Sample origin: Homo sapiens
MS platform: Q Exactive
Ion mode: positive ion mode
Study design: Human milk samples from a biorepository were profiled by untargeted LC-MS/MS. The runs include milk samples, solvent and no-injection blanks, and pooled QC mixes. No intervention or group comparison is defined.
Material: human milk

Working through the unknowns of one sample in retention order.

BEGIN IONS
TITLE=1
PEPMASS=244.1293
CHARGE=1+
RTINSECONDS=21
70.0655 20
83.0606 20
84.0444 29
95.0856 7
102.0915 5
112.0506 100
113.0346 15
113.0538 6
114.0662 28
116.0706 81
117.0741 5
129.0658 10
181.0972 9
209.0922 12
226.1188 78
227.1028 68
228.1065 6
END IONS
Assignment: [M+H]+ of C10H17N3O4; a weak lead is glutaminylproline, NC(=O)CCC(N)C(=O)N1CCCC1C(=O)O or something close to it. Likely class: Carboxylic acids and derivatives.
Fragment ions: 70.0655 C4H8N+; 83.0606 C4H7N2+; 84.0444 C4H6NO+; 95.0856 C7H11+; 102.0915 C5H12NO+; 112.0506 C4H6N3O+; 113.0346 C4H5N2O2+; 114.0662 C4H8N3O+; 116.0706 C5H10NO2+; 129.0658 C5H9N2O2+; 181.0972 C9H13N2O2+; 209.0922 C10H13N2O3+; 226.1188 C10H16N3O3+; 227.1028 C10H15N2O4+
Candidates for C10H17N3O4 [M+H]+, with the chance of each: glutaminylproline, NC(=O)CCC(N)C(=O)N1CCCC1C(=O)O (0.57); other (0.43)

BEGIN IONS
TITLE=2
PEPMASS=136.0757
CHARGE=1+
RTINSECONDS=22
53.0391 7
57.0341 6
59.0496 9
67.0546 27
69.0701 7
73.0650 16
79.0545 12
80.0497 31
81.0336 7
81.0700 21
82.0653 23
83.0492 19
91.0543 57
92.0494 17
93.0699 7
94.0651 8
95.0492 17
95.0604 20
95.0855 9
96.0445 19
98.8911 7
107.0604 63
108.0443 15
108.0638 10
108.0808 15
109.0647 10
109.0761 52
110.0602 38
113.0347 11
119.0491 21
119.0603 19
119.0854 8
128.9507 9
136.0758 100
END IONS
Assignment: Composition C8H10NO+; not identified further.
Fragment ions: 53.0391 C4H5+; 57.0341 C3H5O+; 59.0496 C3H7O+; 67.0546 C5H7+; 69.0701 C5H9+; 79.0545 C6H7+; 80.0497 C5H6N+; 81.0336 C5H5O+; 81.0700 C6H9+; 82.0653 C5H8N+; 83.0492 C5H7O+; 91.0543 C7H7+; 92.0494 C6H6N+; 93.0699 C7H9+; 94.0651 C6H8N+; 95.0492 C6H7O+; 96.0445 C5H6NO+; 108.0443 C6H6NO+; 108.0808 C7H10N+; 109.0647 C7H9O+; 110.0602 C6H8NO+; 119.0491 C8H7O+; 136.0758 C8H10NO+ precursor

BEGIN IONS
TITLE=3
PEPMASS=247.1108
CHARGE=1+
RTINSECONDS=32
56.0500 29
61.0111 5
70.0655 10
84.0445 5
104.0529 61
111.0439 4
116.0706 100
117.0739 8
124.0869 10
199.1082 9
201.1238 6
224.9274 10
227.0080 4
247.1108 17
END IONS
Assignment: Likely Methionylproline, CSCCC(N)C(=O)N1CCCC1C(=O)O or a close isomer (C10H18N2O3S, [M+H]+). Likely class: Carboxylic acids and derivatives.
Fragment ions: 56.0500 C3H6N+; 61.0111 C2H5S+; 70.0655 C4H8N+; 84.0445 C4H6NO+; 104.0529 C4H10NS+; 111.0439 C6H7O2+; 116.0706 C5H10NO2+; 199.1082 C9H15N2O3+; 201.1238 C9H17N2O3+; 247.1108 C10H19N2O3S+ precursor
Candidates for C10H18N2O3S [M+H]+, with the chance of each: Methionylproline, CSCCC(N)C(=O)N1CCCC1C(=O)O (0.74); other (0.26)

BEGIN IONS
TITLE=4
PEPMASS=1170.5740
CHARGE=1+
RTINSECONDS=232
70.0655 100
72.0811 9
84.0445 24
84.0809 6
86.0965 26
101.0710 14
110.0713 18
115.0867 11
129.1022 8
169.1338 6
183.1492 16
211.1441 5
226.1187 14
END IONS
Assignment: Low-mass fragments fit 169.1338 C9H17N2O+, 129.1022 C6H13N2O+, 115.0867 C5H11N2O+, 110.0713 C5H8N3+, 101.0710 C4H9N2O+, 86.0965 C5H12N+, 84.0809 C5H10N+, 84.0445 C4H6NO+, 72.0811 C4H10N+, 70.0655 C4H8N+. Often a marker: 110.0713 (histidine immonium), 86.0965 (leucine or isoleucine immonium), 84.0445 (glutamate or glutamine fragment); isomers are possible.

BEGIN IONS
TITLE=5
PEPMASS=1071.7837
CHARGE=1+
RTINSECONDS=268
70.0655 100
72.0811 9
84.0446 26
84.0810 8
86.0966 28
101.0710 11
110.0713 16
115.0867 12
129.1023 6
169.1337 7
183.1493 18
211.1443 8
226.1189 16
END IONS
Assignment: Low-mass fragments fit 169.1337 C9H17N2O+, 129.1023 C6H13N2O+, 115.0867 C5H11N2O+, 110.0713 C5H8N3+, 101.0710 C4H9N2O+, 86.0966 C5H12N+, 84.0810 C5H10N+, 84.0446 C4H6NO+, 72.0811 C4H10N+, 70.0655 C4H8N+. Often a marker: 110.0713 (histidine immonium), 86.0966 (leucine or isoleucine immonium), 84.0446 (glutamate or glutamine fragment); isomers are possible.

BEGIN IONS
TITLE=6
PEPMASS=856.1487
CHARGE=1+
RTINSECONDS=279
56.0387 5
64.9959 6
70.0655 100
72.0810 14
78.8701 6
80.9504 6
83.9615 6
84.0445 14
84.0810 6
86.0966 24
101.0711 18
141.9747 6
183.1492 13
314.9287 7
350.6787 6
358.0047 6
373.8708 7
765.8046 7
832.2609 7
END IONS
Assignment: Low-mass fragments fit 101.0711 C4H9N2O+, 86.0966 C5H12N+, 84.0810 C5H10N+, 84.0445 C4H6NO+, 72.0810 C4H10N+, 70.0655 C4H8N+. Often a marker: 86.0966 (leucine or isoleucine immonium), 70.0655 (proline immonium); isomers are possible.

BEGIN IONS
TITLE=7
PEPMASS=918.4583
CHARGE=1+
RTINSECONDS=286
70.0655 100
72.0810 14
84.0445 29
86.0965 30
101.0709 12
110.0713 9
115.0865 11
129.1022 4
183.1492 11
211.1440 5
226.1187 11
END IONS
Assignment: Low-mass fragments fit 115.0865 C5H11N2O+, 110.0713 C5H8N3+, 101.0709 C4H9N2O+, 86.0965 C5H12N+, 84.0445 C4H6NO+, 72.0810 C4H10N+, 70.0655 C4H8N+. Often a marker: 86.0965 (leucine or isoleucine immonium), 84.0445 (glutamate or glutamine fragment), 70.0655 (proline immonium); isomers are possible.
